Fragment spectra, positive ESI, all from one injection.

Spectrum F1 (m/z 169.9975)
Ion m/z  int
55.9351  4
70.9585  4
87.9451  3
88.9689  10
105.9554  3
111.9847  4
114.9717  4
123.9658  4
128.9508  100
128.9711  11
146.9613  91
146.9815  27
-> Likely inorganic or metal-containing ion. Estimated probability 0.80. Observed at 878 s.

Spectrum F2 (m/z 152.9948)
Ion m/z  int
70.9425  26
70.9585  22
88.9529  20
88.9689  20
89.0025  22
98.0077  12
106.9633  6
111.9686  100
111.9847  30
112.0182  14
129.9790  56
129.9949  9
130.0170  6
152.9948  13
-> Likely inorganic or metal-containing ion. Estimated probability 0.80. Observed at 878 s.

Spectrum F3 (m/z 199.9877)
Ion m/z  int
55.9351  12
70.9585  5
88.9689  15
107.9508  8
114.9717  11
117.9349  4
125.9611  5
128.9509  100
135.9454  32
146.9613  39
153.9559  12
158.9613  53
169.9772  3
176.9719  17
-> Likely inorganic or metal-containing ion. Estimated probability 0.80. Observed at 878 s.

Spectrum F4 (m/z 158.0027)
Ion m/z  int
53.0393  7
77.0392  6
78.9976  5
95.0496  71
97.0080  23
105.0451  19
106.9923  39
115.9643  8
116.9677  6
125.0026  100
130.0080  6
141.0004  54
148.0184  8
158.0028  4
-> Fragments with one fitting formula: 77.0392 C6H5+. Observed at 879 s.

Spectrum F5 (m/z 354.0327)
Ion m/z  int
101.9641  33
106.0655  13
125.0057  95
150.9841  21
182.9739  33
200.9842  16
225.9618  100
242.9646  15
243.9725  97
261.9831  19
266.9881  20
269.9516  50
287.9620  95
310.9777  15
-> Likely inorganic or metal-containing ion. Estimated probability 0.80. Observed at 879 s.

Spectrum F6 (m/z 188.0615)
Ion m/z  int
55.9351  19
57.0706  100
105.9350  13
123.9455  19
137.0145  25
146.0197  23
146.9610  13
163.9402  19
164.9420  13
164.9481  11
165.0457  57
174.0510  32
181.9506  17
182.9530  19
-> Not annotated. Observed at 880 s.

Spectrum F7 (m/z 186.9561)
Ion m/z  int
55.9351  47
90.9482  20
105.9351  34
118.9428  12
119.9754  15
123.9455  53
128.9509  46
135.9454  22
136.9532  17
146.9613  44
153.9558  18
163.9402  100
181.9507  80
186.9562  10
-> Likely inorganic or metal-containing ion. Estimated probability 0.80. Observed at 881 s.

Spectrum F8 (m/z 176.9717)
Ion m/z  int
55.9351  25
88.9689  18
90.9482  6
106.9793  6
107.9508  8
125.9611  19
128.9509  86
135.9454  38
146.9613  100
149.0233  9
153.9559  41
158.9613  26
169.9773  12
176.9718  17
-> Likely inorganic or metal-containing ion. Estimated probability 0.80. Observed at 881 s.

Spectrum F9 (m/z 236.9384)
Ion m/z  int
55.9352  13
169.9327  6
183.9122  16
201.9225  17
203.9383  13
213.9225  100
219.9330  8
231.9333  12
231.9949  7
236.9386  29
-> Likely inorganic or metal-containing ion. Estimated probability 0.80. Observed at 882 s.

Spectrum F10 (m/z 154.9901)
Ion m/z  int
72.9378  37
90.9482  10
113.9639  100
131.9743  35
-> Likely inorganic or metal-containing ion. Estimated probability 0.80. Observed at 882 s.

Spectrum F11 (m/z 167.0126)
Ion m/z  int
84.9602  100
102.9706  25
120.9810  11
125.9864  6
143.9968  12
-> Likely inorganic or metal-containing ion. Estimated probability 0.80. Observed at 883 s.

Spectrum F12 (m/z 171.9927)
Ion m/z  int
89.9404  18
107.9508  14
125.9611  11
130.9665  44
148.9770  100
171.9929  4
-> Likely inorganic or metal-containing ion. Estimated probability 0.80. Observed at 883 s.

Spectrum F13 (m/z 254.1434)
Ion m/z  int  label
91.0329  3
198.0808  100  C7H12N5S+ (C4H8 lost)
254.1433  74  C11H20N5S+ precursor
-> [M+H]+ of C11H19N5S, probably Irgarol, CSc1nc(NC2CC2)nc(NC(C)(C)C)n1. Class: Triazines. Estimated probability 0.90. Observed at 883 s.
Ranked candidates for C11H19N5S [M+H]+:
- Irgarol, CSc1nc(NC2CC2)nc(NC(C)(C)C)n1 (0.90)
- other (0.10)

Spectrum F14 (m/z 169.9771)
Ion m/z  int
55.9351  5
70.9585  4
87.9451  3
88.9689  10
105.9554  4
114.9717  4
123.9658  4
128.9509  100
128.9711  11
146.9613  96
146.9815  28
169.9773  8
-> Likely inorganic or metal-containing ion. Estimated probability 0.80. Observed at 883 s.

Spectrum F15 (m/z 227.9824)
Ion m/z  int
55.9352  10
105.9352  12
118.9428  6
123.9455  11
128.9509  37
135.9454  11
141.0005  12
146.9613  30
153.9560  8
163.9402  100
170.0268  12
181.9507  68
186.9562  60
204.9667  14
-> Likely inorganic or metal-containing ion. Estimated probability 0.80. Observed at 884 s.

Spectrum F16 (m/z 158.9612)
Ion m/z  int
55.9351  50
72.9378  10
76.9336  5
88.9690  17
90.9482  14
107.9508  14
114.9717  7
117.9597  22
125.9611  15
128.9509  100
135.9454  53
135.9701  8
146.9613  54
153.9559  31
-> Likely inorganic or metal-containing ion. Estimated probability 0.80. Observed at 884 s.

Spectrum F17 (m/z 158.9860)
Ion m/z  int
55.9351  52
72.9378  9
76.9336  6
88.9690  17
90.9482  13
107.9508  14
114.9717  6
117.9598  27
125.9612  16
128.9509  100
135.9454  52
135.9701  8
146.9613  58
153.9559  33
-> Likely inorganic or metal-containing ion. Estimated probability 0.80. Observed at 884 s.

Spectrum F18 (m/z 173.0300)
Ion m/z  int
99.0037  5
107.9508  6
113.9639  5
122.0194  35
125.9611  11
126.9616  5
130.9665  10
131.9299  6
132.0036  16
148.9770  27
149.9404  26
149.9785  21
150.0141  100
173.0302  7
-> Likely inorganic or metal-containing ion. Estimated probability 0.80. Observed at 884 s.

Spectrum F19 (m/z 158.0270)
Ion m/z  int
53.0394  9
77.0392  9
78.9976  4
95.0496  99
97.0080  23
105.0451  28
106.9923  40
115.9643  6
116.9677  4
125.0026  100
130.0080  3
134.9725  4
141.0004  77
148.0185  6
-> The ion is C6H8NO2S+. Some main peaks are unassigned, so the spectrum may be mixed. Observed at 884 s.

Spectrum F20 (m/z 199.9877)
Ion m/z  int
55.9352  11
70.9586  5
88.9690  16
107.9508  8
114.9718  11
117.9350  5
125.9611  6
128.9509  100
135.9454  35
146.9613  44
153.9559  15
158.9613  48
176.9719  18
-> Likely inorganic or metal-containing ion. Estimated probability 0.80. Observed at 884 s.

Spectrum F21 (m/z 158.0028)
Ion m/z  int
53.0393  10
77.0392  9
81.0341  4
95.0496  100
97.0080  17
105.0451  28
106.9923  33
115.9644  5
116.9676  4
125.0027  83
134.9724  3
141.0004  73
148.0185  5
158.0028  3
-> Not annotated. Observed at 885 s.

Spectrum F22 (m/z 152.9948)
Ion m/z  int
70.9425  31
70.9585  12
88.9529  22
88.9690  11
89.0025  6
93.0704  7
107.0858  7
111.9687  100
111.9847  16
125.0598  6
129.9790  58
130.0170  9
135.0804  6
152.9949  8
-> Likely inorganic or metal-containing ion. Estimated probability 0.80. Observed at 885 s.

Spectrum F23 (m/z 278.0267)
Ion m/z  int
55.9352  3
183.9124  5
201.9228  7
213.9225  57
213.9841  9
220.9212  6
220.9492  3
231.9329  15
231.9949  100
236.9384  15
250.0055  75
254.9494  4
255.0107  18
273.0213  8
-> Likely metal adduct ion. Estimated probability 0.59. Observed at 885 s.

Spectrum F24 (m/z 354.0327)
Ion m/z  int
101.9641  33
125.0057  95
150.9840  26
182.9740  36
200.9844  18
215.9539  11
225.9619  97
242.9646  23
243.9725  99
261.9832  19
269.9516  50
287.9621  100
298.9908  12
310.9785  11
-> Likely inorganic or metal-containing ion. Estimated probability 0.80. Observed at 886 s.

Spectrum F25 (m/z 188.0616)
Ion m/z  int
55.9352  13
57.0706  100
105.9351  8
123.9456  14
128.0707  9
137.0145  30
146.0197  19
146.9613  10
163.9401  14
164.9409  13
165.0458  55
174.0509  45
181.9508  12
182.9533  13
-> Fragments with one fitting formula: 128.0707 C6H10NO2+. Observed at 886 s.

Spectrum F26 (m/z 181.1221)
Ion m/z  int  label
95.0860  3  C7H11+ (C4H6O2 lost)
107.0859  5  C8H11+ (C3H6O2 lost)
111.9686  9
116.9721  13
121.1013  5  C9H13+ (C2H4O2 lost)
129.9790  5
135.1169  12  C10H15+ (CH2O2 lost)
139.0753  3  C8H11O2+ (C3H6 lost)
139.9632  3
139.9878  7
157.9737  4
163.1116  10  C11H15O+ (H2O lost)
164.0706  3
181.1222  100  C11H17O2+ precursor
-> The ion is C11H17O2+. Estimated probability 1.00. Observed at 886 s.

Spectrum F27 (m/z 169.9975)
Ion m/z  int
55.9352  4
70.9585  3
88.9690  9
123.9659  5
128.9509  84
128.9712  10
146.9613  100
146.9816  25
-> Likely inorganic or metal-containing ion. Estimated probability 0.80. Observed at 886 s.

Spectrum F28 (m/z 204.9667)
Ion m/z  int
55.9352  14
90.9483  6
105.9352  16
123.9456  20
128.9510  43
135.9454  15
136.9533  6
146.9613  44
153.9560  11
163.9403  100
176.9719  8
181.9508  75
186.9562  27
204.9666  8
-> Likely inorganic or metal-containing ion. Estimated probability 0.80. Observed at 886 s.

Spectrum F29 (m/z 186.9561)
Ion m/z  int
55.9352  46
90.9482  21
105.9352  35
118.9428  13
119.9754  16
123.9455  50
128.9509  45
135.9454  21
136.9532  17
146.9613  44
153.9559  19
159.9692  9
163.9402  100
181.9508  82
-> Likely inorganic or metal-containing ion. Estimated probability 0.80. Observed at 887 s.

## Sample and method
Source given for the study: environmental samples
Material: algae extract
Method: laboratory 8
Extract: PPL solid-phase extraction
Title: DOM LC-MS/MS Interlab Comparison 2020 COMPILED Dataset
